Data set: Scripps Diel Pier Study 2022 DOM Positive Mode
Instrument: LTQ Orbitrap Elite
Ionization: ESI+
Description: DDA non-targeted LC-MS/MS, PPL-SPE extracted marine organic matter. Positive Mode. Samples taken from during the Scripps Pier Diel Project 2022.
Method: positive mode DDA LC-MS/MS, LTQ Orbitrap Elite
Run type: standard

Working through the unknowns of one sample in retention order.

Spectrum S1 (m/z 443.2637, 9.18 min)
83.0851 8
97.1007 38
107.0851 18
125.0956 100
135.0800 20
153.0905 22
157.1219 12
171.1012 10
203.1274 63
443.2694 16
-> C23H39O8+; most likely C23H38O8 as [M+H]+. No structure assigned.
Peak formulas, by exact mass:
  203.1274 = C10H19O4+
  171.1012 = C9H15O3+
  157.1219 = C9H17O2+
  153.0905 = C9H13O2+
  135.0800 = C9H11O+
  125.0956 = C8H13O+
  107.0851 = C8H11+
  97.1007 = C7H13+
  83.0851 = C6H11+

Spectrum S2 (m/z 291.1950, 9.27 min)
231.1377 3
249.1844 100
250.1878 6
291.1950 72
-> C18H27O3+; most likely C18H26O3 as [M+H]+. No structure assigned.
Chance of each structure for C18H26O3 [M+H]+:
  COc1cc(C)c(OC(C)=O)c2c1C(C)CCC2C(C)C (15%)
  none of these (85%)
Peak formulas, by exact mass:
  291.1950 = C18H27O3+ (precursor)
  249.1844 = C16H25O2+ (loss of C2H2O)

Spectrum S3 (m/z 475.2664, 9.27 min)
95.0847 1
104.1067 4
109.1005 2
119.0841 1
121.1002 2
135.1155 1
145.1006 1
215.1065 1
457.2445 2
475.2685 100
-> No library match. Formula: undetermined. Fragments with one fitting formula: 145.1006 C11H13+, 135.1155 C10H15+, 121.1002 C9H13+, 109.1005 C8H13+, 104.1067 C5H14NO+, 95.0847 C7H11+. Commonly read as 104.1067 (choline), though other structures fit.

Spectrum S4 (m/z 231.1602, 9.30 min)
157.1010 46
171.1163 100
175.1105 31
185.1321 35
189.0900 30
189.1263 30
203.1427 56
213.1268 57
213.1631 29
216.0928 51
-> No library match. Formula: undetermined. Fragments with one fitting formula: 171.1163 C13H15+, 157.1010 C12H13+.

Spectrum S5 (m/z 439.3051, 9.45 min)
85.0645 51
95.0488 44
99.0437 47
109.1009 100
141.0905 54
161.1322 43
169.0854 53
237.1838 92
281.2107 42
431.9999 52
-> Tentative composition C25H43O6+.
Chance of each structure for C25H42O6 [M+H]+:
  Herboxidiene, COC(C(C)O)C(C)C1OC1(C)CC(C)C=CC=C(C)C1OC(CC(=O)O)CCC1C (29%)
  COC(C(C)O)C(C)C(O)C(C)=CC(C)C=CC=C(C)C1OC(CC(=O)O)CCC1C (6%)
  none of these (65%)
Peak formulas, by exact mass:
  281.2107 = C17H29O3+
  237.1838 = C15H25O2+
  169.0854 = C9H13O3+
  161.1322 = C12H17+
  141.0905 = C8H13O2+
  109.1009 = C8H13+
  99.0437 = C5H7O2+
  95.0488 = C6H7O+
  85.0645 = C5H9O+

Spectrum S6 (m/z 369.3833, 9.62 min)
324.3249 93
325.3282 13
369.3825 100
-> [M+H]+ of C23H48N2O; probably Stearamidopropyl dimethylamine, CCCCCCCCCCCCCCCCCC(=O)NCCCN(C)C or a near isomer. Class: Fatty Acyls.
Chance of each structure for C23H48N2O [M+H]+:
  Stearamidopropyl dimethylamine, CCCCCCCCCCCCCCCCCC(=O)NCCCN(C)C (78%)
  N-[3-(dimethylamino)propyl]-16-methylheptadecanamide, CC(C)CCCCCCCCCCCCCCC(=O)NCCCN(C)C (3%)
  none of these (19%)
Peak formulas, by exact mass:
  369.3825 = C23H49N2O+ (precursor)
  324.3249 = C21H42NO+ (loss of C2H7N)

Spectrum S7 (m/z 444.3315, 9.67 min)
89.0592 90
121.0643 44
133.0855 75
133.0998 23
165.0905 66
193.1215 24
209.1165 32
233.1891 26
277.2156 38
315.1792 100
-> [M+NH4]+ of C24H42O6, probably CC(C)(C)CC(C)(C)c1ccc(OCCOCCOCCOCCOCCO)cc1. Class: Benzene and substituted derivatives.
Chance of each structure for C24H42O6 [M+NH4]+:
  CC(C)(C)CC(C)(C)c1ccc(OCCOCCOCCOCCOCCO)cc1 (74%)
  none of these (26%)
Peak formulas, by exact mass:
  315.1792 = C16H27O6+ from *c1ccc(OCCOCCOCCOCCOCCO)cc1
  233.1891 = C16H25O+ from *CCOc1ccc(C(C)(C)CC(C)(C)C)cc1
  209.1165 = C12H17O3+
  193.1215 = C12H17O2+
  165.0905 = C10H13O2+
  133.0998 = C10H13+
  121.0643 = C8H9O+

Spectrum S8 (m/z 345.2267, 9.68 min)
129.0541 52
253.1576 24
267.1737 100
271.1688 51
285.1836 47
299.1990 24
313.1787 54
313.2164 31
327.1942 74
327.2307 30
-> The ion is C18H33O6+. This scan alone may not settle the call.

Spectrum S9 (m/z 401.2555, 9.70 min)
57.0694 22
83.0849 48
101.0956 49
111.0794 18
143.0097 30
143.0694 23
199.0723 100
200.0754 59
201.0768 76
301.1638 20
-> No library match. Formula: undetermined. Fragments with one fitting formula: 143.0694 C7H11O3+, 101.0956 C6H13O+, 83.0849 C6H11+, 57.0694 C4H9+.

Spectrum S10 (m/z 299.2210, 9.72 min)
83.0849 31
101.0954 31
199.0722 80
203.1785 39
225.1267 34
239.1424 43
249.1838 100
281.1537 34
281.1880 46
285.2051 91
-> Tentative composition C17H31O4+.
Peak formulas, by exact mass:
  285.2051 = C16H29O4+ (loss of CH2)
  249.1838 = C16H25O2+ (loss of CH6O2)
  203.1785 = C15H23+ (loss of C2H8O4)
  101.0954 = C6H13O+
  83.0849 = C6H11+

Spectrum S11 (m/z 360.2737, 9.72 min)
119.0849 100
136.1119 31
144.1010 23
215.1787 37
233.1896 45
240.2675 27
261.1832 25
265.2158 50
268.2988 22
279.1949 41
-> Tentative composition C19H38NO5+.
Peak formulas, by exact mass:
  279.1949 = C17H27O3+ (loss of C2H11NO2)
  265.2158 = C17H29O2+ (loss of C2H9NO3)
  261.1832 = C17H25O2+ (loss of C2H13NO3)
  240.2675 = C16H34N+
  233.1896 = C16H25O+
  215.1787 = C16H23+
  144.1010 = C7H14NO2+
  136.1119 = C9H14N+
  119.0849 = C9H11+

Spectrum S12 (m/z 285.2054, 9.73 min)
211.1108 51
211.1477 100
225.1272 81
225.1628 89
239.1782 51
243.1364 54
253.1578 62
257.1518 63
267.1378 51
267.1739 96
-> Tentative composition C16H29O4+.

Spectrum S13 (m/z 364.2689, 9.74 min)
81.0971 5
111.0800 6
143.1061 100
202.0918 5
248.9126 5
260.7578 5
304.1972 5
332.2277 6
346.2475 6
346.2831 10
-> Tentative composition C18H38NO6+.
Peak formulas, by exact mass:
  143.1061 = C8H15O2+
  111.0800 = C7H11O+

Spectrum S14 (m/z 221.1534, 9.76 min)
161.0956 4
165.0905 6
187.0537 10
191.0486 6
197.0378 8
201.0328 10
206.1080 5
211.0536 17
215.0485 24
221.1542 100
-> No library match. Formula: undetermined. Mass differences fit C4H8 to 165.0905. Fragments with one fitting formula: 165.0905 C10H13O2+.

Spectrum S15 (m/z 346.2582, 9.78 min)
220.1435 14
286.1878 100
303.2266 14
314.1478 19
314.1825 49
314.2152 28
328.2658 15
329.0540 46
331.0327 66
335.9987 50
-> Tentative composition C18H36NO5+. Another ion of the same compound would help confirm this.

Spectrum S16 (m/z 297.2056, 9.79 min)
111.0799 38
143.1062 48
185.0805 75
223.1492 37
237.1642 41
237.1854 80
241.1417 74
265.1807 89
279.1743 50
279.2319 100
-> Tentative composition C17H29O4+. The call may need more than this one scan.

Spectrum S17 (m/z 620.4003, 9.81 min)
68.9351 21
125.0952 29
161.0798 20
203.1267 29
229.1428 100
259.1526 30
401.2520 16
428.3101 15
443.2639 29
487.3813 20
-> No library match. Formula: undetermined.

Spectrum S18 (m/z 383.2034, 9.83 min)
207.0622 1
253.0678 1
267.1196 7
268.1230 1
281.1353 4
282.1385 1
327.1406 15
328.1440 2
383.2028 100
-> [M+Na]+ of C18H32O7, probably Tributyl citrate, CCCCOC(=O)CC(O)(CC(=O)OCCCC)C(=O)OCCCC. Class: Carboxylic acids and derivatives.
Chance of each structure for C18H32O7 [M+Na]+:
  Tributyl citrate, CCCCOC(=O)CC(O)(CC(=O)OCCCC)C(=O)OCCCC (86%)
  tris(2-methylpropyl) 2-hydroxypropane-1,2,3-tricarboxylate, CC(C)COC(=O)CC(O)(CC(=O)OCC(C)C)C(=O)OCC(C)C (6%)
  none of these (8%)
Peak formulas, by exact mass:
  383.2028 = C18H32NaO7+ (precursor)
  327.1406 = C14H24NaO7+ (loss of C4H8)
  281.1353 = C13H22NaO5+
  267.1196 = C12H20NaO5+
  207.0622 = C9H12NaO4+

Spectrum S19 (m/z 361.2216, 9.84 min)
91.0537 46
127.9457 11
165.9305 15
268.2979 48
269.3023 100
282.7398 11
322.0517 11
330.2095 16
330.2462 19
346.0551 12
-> The ion is C18H33O7+. Another ion of the same compound would help confirm this.

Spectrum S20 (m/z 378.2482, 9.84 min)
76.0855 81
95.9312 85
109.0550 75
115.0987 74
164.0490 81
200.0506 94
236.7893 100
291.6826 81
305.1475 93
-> The ion is C18H36NO7+. Another ion of the same compound would help confirm this.

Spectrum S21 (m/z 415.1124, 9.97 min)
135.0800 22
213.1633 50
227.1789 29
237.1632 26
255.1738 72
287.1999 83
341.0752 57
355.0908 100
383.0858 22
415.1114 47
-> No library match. Formula: undetermined. Mass differences fit CH4O to 383.0858, C2H4O2 to 355.0908. Fragments with one fitting formula: 135.0800 C9H11O+.

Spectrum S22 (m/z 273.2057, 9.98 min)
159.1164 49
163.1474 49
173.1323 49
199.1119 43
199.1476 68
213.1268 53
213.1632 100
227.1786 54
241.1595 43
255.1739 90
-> Tentative composition C15H29O4+. The call may need more than this one scan.

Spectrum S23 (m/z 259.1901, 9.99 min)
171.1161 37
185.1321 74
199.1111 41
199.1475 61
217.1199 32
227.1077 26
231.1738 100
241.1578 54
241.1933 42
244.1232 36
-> Tentative composition C14H27O4+. The call may need more than this one scan.

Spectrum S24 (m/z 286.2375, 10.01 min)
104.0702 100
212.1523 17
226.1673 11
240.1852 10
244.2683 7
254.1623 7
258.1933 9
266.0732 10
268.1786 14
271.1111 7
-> C16H32NO3+; most likely C16H31NO3 as [M+H]+. No structure assigned.
Peak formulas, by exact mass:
  104.0702 = C4H10NO2+

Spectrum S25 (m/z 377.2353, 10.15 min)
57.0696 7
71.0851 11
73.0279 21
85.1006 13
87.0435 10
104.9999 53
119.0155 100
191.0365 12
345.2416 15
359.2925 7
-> C19H37O5S+; most likely C19H36O5S as [M+H]+. No structure assigned. Class: Carboxylic acids and derivatives.
Peak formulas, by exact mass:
  191.0365 = C7H11O4S+
  119.0155 = C4H7O2S+
  104.9999 = C3H5O2S+
  87.0435 = C4H7O2+
  85.1006 = C6H13+
  73.0279 = C3H5O2+
  71.0851 = C5H11+
  57.0696 = C4H9+

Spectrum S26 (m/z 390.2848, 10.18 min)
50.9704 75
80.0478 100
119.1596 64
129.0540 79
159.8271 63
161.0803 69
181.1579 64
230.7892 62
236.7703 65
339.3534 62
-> The ion is C20H40NO6+. This scan alone may not settle the call.

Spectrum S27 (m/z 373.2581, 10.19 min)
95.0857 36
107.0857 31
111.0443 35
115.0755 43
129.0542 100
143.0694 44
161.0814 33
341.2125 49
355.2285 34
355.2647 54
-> Tentative composition C20H37O6+.
Chance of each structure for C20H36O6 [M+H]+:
  Sterebin Q3, CC(O)(C=CC1C(C)(O)C(O)C(O)C2C(C)(C)CCCC21C)C(O)CO (15%)
  none of these (85%)
Peak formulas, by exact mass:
  143.0694 = C7H11O3+
  129.0542 = C6H9O3+
  115.0755 = C6H11O2+
  111.0443 = C6H7O2+
  107.0857 = C8H11+
  95.0857 = C7H11+

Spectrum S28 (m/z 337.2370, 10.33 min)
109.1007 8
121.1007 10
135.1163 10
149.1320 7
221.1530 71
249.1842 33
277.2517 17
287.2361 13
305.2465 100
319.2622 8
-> The ion is C20H33O4+.
Peak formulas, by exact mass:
  249.1842 = C16H25O2+ (loss of C4H8O2)
  221.1530 = C14H21O2+
  149.1320 = C11H17+
  135.1163 = C10H15+
  121.1007 = C9H13+
  109.1007 = C8H13+

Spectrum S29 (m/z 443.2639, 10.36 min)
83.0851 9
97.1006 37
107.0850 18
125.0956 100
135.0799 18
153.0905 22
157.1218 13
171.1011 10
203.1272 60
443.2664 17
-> C23H39O8+; most likely C23H38O8 as [M+H]+. No structure assigned.
Peak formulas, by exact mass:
  443.2664 = C23H39O8+ (precursor)
  203.1272 = C10H19O4+
  171.1011 = C9H15O3+
  157.1218 = C9H17O2+
  153.0905 = C9H13O2+
  135.0799 = C9H11O+
  125.0956 = C8H13O+
  107.0850 = C8H11+
  97.1006 = C7H13+
  83.0851 = C6H11+

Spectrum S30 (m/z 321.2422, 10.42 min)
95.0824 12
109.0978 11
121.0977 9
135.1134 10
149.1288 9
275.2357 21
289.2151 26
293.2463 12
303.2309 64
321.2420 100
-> Tentative composition C20H33O3+. This scan alone may not settle the call.
Peak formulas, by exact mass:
  321.2420 = C20H33O3+ (precursor)
  303.2309 = C20H31O2+ (loss of H2O)
  293.2463 = C19H33O2+ (loss of CO)
  289.2151 = C19H29O2+ (loss of CH4O)
  275.2357 = C19H31O+ (loss of CH2O2)

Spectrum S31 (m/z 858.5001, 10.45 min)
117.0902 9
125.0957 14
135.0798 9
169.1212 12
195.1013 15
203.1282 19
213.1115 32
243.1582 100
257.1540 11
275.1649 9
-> C47H72NO13+; most likely C47H68O13 as [M+NH4]+. No structure assigned. This scan alone may not settle the call.
Peak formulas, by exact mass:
  243.1582 = C13H23O4+
  213.1115 = C11H17O4+
  195.1013 = C11H15O3+
  169.1212 = C10H17O2+
  135.0798 = C9H11O+
  125.0957 = C8H13O+
  117.0902 = C6H13O2+

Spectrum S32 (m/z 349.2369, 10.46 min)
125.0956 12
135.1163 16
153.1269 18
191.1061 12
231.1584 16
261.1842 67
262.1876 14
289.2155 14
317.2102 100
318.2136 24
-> C21H33O4+; most likely C21H32O4 as [M+H]+. No structure assigned.
Peak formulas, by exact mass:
  317.2102 = C20H29O3+ (loss of CH4O)
  289.2155 = C19H29O2+ (loss of C2H4O2)
  261.1842 = C17H25O2+ (loss of C4H8O2)
  231.1584 = C12H23O4+
  191.1061 = C12H15O2+
  153.1269 = C10H17O+
  135.1163 = C10H15+
  125.0956 = C8H13O+

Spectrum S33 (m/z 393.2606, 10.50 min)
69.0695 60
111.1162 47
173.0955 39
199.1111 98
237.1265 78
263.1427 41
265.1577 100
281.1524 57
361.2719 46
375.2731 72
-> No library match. Formula: undetermined. Fragments with one fitting formula: 111.1162 C8H15+, 69.0695 C5H9+.

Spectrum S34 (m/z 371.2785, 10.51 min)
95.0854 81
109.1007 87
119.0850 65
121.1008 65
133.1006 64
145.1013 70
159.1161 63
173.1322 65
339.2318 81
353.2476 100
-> Tentative composition C21H39O5+. This scan alone may not settle the call.
Peak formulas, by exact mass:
  173.1322 = C13H17+
  159.1161 = C12H15+
  145.1013 = C11H13+
  133.1006 = C10H13+
  121.1008 = C9H13+
  119.0850 = C9H11+
  109.1007 = C8H13+
  95.0854 = C7H11+
